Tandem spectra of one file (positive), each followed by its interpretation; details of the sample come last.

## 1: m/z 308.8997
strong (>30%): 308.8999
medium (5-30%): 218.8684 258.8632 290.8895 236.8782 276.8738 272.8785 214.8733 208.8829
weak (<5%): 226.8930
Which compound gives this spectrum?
Likely inorganic or metal-containing ion. Confidence 0.65. Elutes at 0.2 min.

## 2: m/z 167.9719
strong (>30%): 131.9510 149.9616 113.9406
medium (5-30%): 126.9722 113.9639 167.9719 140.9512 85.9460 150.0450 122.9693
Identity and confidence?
Likely inorganic or metal-containing ion. Confidence 0.80. Elutes at 0.2 min.

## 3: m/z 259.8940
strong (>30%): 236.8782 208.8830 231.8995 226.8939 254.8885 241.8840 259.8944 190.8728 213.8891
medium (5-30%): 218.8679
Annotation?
Likely inorganic or metal-containing ion. Confidence 0.80. Elutes at 0.2 min.

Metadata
MS platform: Q Exactive
Run type: blank
Method: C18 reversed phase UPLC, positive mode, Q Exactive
Study: Massive Cotton pos gutcontent faeces
MassIVE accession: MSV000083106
